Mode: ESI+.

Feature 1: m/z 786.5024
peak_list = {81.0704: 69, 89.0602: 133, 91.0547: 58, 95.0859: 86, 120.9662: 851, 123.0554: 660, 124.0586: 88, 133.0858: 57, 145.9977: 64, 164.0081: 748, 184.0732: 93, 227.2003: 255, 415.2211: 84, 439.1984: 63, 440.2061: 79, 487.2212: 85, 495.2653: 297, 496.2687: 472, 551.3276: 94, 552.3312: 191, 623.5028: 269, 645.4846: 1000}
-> Tentative composition C43H74NNaO8P+. RT = 0.6 min CE 30.

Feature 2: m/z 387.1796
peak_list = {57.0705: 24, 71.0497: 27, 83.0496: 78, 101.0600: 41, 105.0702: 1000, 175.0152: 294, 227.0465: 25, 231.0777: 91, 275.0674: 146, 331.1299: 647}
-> C22H27O6+; most likely C22H26O6 as [M+H]+. No structure assigned. RT = 0.6 min CE 30.

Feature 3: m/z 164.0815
peak_list = {123.0555: (1000, "C6H7N2O+")}
-> Ion formula C8H10N3O+; adduct and structure open. A better scan would help confirm this. RT = 0.9 min CE 30.

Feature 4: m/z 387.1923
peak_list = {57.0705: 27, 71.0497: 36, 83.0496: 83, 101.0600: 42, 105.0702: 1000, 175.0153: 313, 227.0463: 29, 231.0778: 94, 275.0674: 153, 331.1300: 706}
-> Mass differences fit C4H8 to 331.1300. Candidate ion formulas, none certain: C19H32O6P+ 0.81. Top candidate: [M+H]+ of C19H31O6P. Assuming C19H32O6P+: assigned ions: 331.1300 C15H24O6P+, 275.0674 C11H16O6P+, 231.0778 C10H16O4P+, 175.0153 C6H8O4P+, 105.0702 C8H9+, 101.0600 C5H9O2+, 83.0496 C5H7O+. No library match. RT = 0.6 min CE 30.

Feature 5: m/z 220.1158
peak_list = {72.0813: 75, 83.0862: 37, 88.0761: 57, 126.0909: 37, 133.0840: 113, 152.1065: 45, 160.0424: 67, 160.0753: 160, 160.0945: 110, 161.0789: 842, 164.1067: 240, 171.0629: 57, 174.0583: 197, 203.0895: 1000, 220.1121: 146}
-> Mass differences fit NH3 to 203.0895, C2H4O2 to 160.0945. Formula: undetermined. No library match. RT = 0.8 min CE 30.

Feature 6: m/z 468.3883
peak_list = {57.0705: (175, "C4H9+"), 71.0861: (181, "C5H11+"), 73.0653: (41, "C4H9O+"), 85.1016: (165, "C6H13+"), 87.0445: 24, 89.0601: 1000, 97.1016: 24, 99.1171: (47, "C7H15+"), 111.1170: 21, 113.1326: 31, 117.0911: 23, 130.0863: 30, 133.0858: 492, 177.1118: 101, 195.1223: 25, 283.1741: 30}
-> [M+NH4]+ of C24H50O7; a weak lead is Hexaethylene glycol monododecyl ether, CCCCCCCCCCCCOCCOCCOCCOCCOCCOCCO or something close to it. Class: Organooxygen compounds. RT = 0.6 min CE 30.
Structure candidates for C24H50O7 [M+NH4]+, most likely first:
- Hexaethylene glycol monododecyl ether, CCCCCCCCCCCCOCCOCCOCCOCCOCCOCCO (0.57)
- none of these (0.43)

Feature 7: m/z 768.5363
peak_list = {376.2589: (1000, "C21H34N3O3+")}
-> Tentative composition C42H70N7O6+. Another ion of the same compound would help confirm this. RT = 0.6 min CE 30.

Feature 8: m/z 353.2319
peak_list = {59.0498: (166, "C3H7O+"), 67.0548: (86, "C5H7+"), 69.0704: (84, "C5H9+"), 81.0704: (230, "C6H9+"), 83.0860: (83, "C6H11+"), 95.0859: (259, "C7H11+"), 107.0858: (111, "C8H11+"), 109.1014: (205, "C8H13+"), 119.0856: (80, "C9H11+"), 121.1012: (146, "C9H13+"), 123.1168: (128, "C9H15+"), 127.0754: (95, "C7H11O2+"), 135.1167: (160, "C10H15+"), 149.1323: (114, "C11H17+"), 231.2104: (75, "C17H27+"), 243.1378: 77, 301.2159: 115, 307.2086: 1000, 307.2383: 90, 317.2273: 91, 335.2372: 250, 336.2978: 85}
-> Tentative composition C20H33O5+. The spectrum may be mixed. RT = 0.6 min CE 30.

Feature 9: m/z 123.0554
peak_list = {78.0344: (24, "C5H4N+"), 80.0500: (160, "C5H6N+"), 96.0448: (32, "C5H6NO+"), 106.0290: (21, "C6H4NO+"), 123.0555: (1000, "C6H7N2O+ precursor")}
-> Likely Nicotinamide, NC(=O)c1cccnc1 or a close isomer (C6H6N2O, [M+H]+). Class: Pyridines and derivatives. RT = 0.7 min CE 30.
Structure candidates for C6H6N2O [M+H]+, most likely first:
- Nicotinamide, NC(=O)c1cccnc1 (0.22)
- none of these (0.78)

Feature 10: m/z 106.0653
peak_list = {65.0392: (182, "C5H5+"), 70.0658: 11, 79.0548: (376, "C6H7+"), 88.0762: 12, 106.0655: (1000, "C7H8N+ precursor")}
-> Tentative composition C7H8N+. RT = 1.0 min CE 30.

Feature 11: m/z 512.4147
peak_list = {57.0705: (200, "C4H9+"), 71.0861: (210, "C5H11+"), 73.0654: (52, "C4H9O+"), 85.1017: (168, "C6H13+"), 87.0445: 32, 89.0602: (1000, "C4H9O2+"), 97.1016: 28, 99.1171: (49, "C7H15+"), 111.1170: 22, 113.1326: 26, 117.0911: 38, 130.0862: 30, 133.0859: (503, "C6H13O3+"), 177.1120: (93, "C8H17O4+")}
-> [M+NH4]+ of C26H54O8; a weak lead is Dodecylheptaglycol, CCCCCCCCCCCCOCCOCCOCCOCCOCCOCCOCCO or something close to it. Class: Organooxygen compounds. RT = 0.6 min CE 30.
Structure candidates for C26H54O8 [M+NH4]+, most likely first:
- Dodecylheptaglycol, CCCCCCCCCCCCOCCOCCOCCOCCOCCOCCOCCO (0.53)
- none of these (0.47)

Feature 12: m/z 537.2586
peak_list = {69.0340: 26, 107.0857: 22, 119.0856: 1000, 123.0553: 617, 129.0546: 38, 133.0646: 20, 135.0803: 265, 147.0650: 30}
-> Candidate ion formulas, none certain: C30H37N2O7+ 0.71. Assuming C30H37N2O7+: fragments: 135.0803 C9H11O+, 123.0553 C6H7N2O+, 119.0856 C9H11+. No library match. RT = 0.7 min CE 30.

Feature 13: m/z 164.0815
peak_list = {123.0554: (1000, "C6H7N2O+")}
-> Ion formula C8H10N3O+; adduct and structure open. A better scan would help confirm this. RT = 0.8 min CE 30.

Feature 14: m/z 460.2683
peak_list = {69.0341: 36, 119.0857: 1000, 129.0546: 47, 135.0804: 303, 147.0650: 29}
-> Candidate ion formulas, none certain: C26H38NO6+ 0.87. Assuming C26H38NO6+: peaks explained: 135.0804 C9H11O+, 129.0546 C6H9O3+, 119.0857 C9H11+. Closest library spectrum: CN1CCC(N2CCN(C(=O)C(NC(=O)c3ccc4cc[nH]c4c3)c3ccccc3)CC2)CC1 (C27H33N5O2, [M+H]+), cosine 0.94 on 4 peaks; too weak to name it. RT = 0.7 min CE 30.

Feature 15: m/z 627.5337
peak_list = {55.0549: (195, "C4H7+"), 57.0705: (917, "C4H9+"), 67.0548: (548, "C5H7+"), 69.0705: (351, "C5H9+"), 71.0861: (865, "C5H11+"), 79.0548: (356, "C6H7+"), 81.0704: (760, "C6H9+"), 83.0860: (356, "C6H11+"), 85.1017: (615, "C6H13+"), 91.0547: (615, "C7H7+"), 93.0703: (396, "C7H9+"), 95.0859: (1000, "C7H11+"), 97.1015: (344, "C7H13+"), 105.0702: (430, "C8H9+"), 107.0858: (210, "C8H11+"), 109.1014: (458, "C8H13+"), 119.0856: (520, "C9H11+"), 121.1012: (205, "C9H13+"), 123.1169: (217, "C9H15+"), 133.1011: (395, "C10H13+"), 203.1792: (206, "C15H23+"), 341.3045: (714, "C21H41O3+")}
-> Tentative composition C41H71O4+. RT = 0.6 min CE 30.

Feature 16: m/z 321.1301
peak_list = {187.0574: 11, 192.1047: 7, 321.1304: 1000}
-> Tentative composition C12H26KO7+. Another ion of the same compound would help confirm this. RT = 0.9 min CE 30.

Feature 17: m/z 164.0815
peak_list = {123.0554: (1000, "C6H7N2O+")}
-> Ion formula C8H10N3O+; adduct and structure open. A better scan would help confirm this. RT = 0.8 min CE 30.

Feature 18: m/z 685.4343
peak_list = {89.0600: 5, 670.4127: (6, "C41H60NaO4P+•"), 685.4345: (1000, "C42H63NaO4P+ precursor")}
-> [M+Na]+ of C42H63O4P, probably Tris(2,4-di-tert-butylphenyl)phosphate, CC(C)(C)c1ccc(OP(=O)(Oc2ccc(C(C)(C)C)cc2C(C)(C)C)Oc2ccc(C(C)(C)C)cc2C(C)(C)C)c(C(C)(C)C)c1. Class: Organic phosphoric acids and derivatives. Another ion of the same compound would help confirm this. RT = 0.7 min CE 30.

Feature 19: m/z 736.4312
peak_list = {69.0341: (103, "C4H5O+"), 73.0289: 36, 73.0653: 29, 83.0496: (51, "C5H7O+"), 87.0445: (332, "C4H7O2+"), 89.0602: (1000, "C4H9O2+"), 95.0495: 33, 99.0444: (182, "C5H7O2+"), 111.0443: (155, "C6H7O2+"), 113.0599: 31, 117.0911: 27, 125.0597: (62, "C7H9O2+"), 129.0546: (50, "C6H9O3+"), 130.0862: 47, 131.0702: (61, "C6H11O3+"), 133.0859: (566, "C6H13O3+"), 137.0596: 39, 155.0701: (136, "C8H11O3+"), 171.1376: 23, 173.0806: (44, "C8H13O4+"), 177.1120: (74, "C8H17O4+"), 438.1962: 35}
-> C32H66NO17+; most likely C32H62O17 as [M+NH4]+. No structure assigned. RT = 0.6 min CE 30.
Structure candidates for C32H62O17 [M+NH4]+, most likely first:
- OCCOCCOCCOCCOCCOCCOCCOC1COC2C(OCCOCCOCCOCCOCCOCCO)COC12 (in silico) (0.12)
- none of these (0.88)

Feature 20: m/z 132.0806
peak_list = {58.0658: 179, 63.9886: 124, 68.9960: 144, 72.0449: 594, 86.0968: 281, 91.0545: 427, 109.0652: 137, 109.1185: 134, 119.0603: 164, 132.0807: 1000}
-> Tentative composition C9H10N+. RT = 0.9 min CE 30.

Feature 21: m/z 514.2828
peak_list = {126.0220: (208, "C2H8NO3S+"), 197.1322: (40, "C15H17+"), 199.1479: (67, "C15H19+"), 208.0635: (84, "C7H14NO4S+"), 209.1322: (72, "C16H17+"), 211.1477: 38, 225.1635: (48, "C17H21+"), 227.1427: (230, "C16H19O+"), 235.1478: (108, "C18H19+"), 243.1376: (55, "C16H19O2+"), 245.1532: 36, 253.1583: (187, "C18H21O+"), 293.1893: 37, 307.2415: (133, "C23H31+"), 317.2259: (352, "C24H29+"), 325.2520: 34, 335.2364: (1000, "C24H31O+"), 352.1572: 38, 353.2469: (414, "C24H33O2+"), 371.2577: (58, "C24H35O3+"), 460.2508: (240, "C26H38NO4S+"), 478.2617: (150, "C26H40NO5S+")}
-> Tentatively 7-oxo-taurodeoxycholate, CC(CCC(=O)NCCS(=O)(=O)O)C1CCC2C3C(=O)CC4CC(O)CCC4(C)C3CC(O)C12C (C26H43NO7S, [M+H]+). Class: Steroids and steroid derivatives. RT = 0.6 min CE 30.
Structure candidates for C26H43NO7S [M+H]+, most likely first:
- 7-oxo-taurodeoxycholate, CC(CCC(=O)NCCS(=O)(=O)O)C1CCC2C3C(=O)CC4CC(O)CCC4(C)C3CC(O)C12C (0.53)
- none of these (0.47)

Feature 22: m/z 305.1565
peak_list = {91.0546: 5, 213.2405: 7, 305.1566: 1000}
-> Ion formula C12H26NaO7+; adduct and structure open. Another ion of the same compound would help confirm this. RT = 0.6 min CE 30.

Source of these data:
Organism or sample type: Mus musculus
Acquired on: Thermo Q Exactive HF-X Orbitrap
Study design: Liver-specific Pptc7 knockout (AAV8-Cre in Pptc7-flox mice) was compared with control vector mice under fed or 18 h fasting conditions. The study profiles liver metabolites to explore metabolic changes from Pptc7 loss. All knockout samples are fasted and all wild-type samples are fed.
Genotype: hepatic Pptc7 knockout
Material: Liver
Method: HILIC positive mode
Treatment: fasting 18 h
Extract: acetonitrile/methanol/water 4/4/2
Dataset: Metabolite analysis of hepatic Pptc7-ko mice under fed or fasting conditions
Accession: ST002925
